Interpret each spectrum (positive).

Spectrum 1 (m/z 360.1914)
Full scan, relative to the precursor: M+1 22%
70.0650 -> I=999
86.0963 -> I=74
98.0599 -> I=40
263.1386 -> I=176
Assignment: [M+H]+ of C19H25N3O4; probably Pro-Pro-Phe, O=C(O)C(Cc1ccccc1)NC(=O)C1CCCN1C(=O)C1CCCN1 or a near isomer. (p = 0.73). tR 3.8 min. CE 50.
Fragment ions: m/z 70.0650 C4H8N+; m/z 86.0963 C5H12N+; m/z 98.0599 C5H8NO+; m/z 263.1386 C14H19N2O3+ loss of C5H7NO
Structure candidates for C19H25N3O4 [M+H]+, most likely first: 0.73 Pro-Pro-Phe, O=C(O)C(Cc1ccccc1)NC(=O)C1CCCN1C(=O)C1CCCN1; 0.27 other

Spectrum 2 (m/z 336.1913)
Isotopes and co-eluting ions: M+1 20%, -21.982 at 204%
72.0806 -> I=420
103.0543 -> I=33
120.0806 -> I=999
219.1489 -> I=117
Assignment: C17H26N3O4+; most likely C17H25N3O4 as [M+H]+. No structure assigned. (p = 1.00). tR 3.8 min. CE 50.
Fragment ions: m/z 72.0806 C4H10N+; m/z 120.0806 C8H10N+; m/z 219.1489 C13H19N2O+ loss of C4H7NO3
Structure candidates for C17H25N3O4 [M+H]+, most likely first: 0.30 Phe-Val-Ala, CC(NC(=O)C(NC(=O)C(N)Cc1ccccc1)C(C)C)C(=O)O; 0.09 Val-Phe-Ala, CC(NC(=O)C(Cc1ccccc1)NC(=O)C(N)C(C)C)C(=O)O; 0.04 Val-Ala-Phe, CC(NC(=O)C(N)C(C)C)C(=O)NC(Cc1ccccc1)C(=O)O; 0.57 other

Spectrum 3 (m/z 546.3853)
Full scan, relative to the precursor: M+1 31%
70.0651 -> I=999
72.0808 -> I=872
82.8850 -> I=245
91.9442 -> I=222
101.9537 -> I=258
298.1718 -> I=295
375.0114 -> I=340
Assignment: Small ions: 72.0808 C4H10N+, 70.0651 C4H8N+. Often a marker: 70.0651 (proline immonium); isomers are possible. tR 3.8 min. CE 50.

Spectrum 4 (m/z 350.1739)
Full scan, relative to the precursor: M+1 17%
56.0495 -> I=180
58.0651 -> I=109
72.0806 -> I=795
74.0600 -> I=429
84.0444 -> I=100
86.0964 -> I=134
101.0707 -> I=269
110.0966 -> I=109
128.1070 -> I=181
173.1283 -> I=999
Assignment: [M+H]+ of C14H27N3O5S; a weak lead is Thr-Val-Met, CSCCC(NC(=O)C(NC(=O)C(N)C(C)O)C(C)C)C(=O)O or something close to it. (p = 0.67). tR 3.8 min. CE 50.
Fragment ions: m/z 56.0495 C3H6N+; m/z 58.0651 C3H8N+; m/z 72.0806 C4H10N+; m/z 74.0600 C3H8NO+; m/z 84.0444 C4H6NO+; m/z 86.0964 C5H12N+; m/z 101.0707 C4H9N2O+; m/z 110.0966 C7H12N+; m/z 128.1070 C7H14NO+; m/z 173.1283 C8H17N2O2+ loss of C6H11NO3S
Structure candidates for C14H27N3O5S [M+H]+, most likely first: 0.67 Thr-Val-Met, CSCCC(NC(=O)C(NC(=O)C(N)C(C)O)C(C)C)C(=O)O; 0.05 Val-Thr-Met, CSCCC(NC(=O)C(NC(=O)C(N)C(C)C)C(C)O)C(=O)O; 0.28 other

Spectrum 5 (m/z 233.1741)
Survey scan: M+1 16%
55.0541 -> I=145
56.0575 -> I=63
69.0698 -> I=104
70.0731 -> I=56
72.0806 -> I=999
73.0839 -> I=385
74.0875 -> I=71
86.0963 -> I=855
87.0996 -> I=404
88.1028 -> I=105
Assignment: Small ions: 86.0963 C5H12N+, 72.0806 C4H10N+, 69.0698 C5H9+, 55.0541 C4H7+. Often a marker: 86.0963 (leucine or isoleucine immonium); isomers are possible. tR 3.8 min. CE 50.

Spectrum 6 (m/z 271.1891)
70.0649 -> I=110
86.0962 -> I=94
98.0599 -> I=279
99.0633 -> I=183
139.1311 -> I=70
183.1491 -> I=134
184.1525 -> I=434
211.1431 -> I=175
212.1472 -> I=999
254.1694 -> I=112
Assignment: Small ions: 86.0962 C5H12N+, 70.0649 C4H8N+. The spectrum may be mixed. tR 3.8 min. CE 50.

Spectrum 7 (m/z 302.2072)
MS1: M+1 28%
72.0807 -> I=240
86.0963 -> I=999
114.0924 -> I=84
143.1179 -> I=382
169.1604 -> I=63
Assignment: C14H28N3O4+; most likely C14H27N3O4 as [M+H]+. No structure assigned. (p = 0.86). tR 3.8 min. CE 50.
Fragment ions: m/z 72.0807 C4H10N+; m/z 86.0963 C5H12N+; m/z 143.1179 C7H15N2O+ loss of C7H13NO3
Structure candidates for C14H27N3O4 [M+H]+, most likely first: 0.22 Ala-Val-Ile, CCC(C)C(NC(=O)C(NC(=O)C(C)N)C(C)C)C(=O)O; 0.10 CC(C)CC(N)C(=O)NCC(=O)NC(CC(C)C)C(=O)O; 0.08 Ala-Val-Leu, CC(C)CC(NC(=O)C(NC(=O)C(C)N)C(C)C)C(=O)O; 0.08 Gly-Ile-Ile, CCC(C)C(NC(=O)C(NC(=O)CN)C(C)CC)C(=O)O; 0.05 Gly-Leu-Ile, CCC(C)C(NC(=O)C(CC(C)C)NC(=O)CN)C(=O)O; 0.47 other

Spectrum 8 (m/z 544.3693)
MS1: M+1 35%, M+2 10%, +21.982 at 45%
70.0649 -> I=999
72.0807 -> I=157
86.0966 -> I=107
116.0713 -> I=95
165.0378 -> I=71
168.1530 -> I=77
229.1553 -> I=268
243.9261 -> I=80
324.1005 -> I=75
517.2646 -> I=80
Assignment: Small ions: 86.0966 C5H12N+, 72.0807 C4H10N+, 70.0649 C4H8N+. Often a marker: 70.0649 (proline immonium); isomers are possible. tR 3.8 min. CE 50.

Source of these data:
Organism: Escherichia coli
Mass spectrometer: Thermo Orbitrap Exploris 240
Material: culture supernatant
Time: 2 h
Strain: clinical isolate
Treatment: untreated growth control
Run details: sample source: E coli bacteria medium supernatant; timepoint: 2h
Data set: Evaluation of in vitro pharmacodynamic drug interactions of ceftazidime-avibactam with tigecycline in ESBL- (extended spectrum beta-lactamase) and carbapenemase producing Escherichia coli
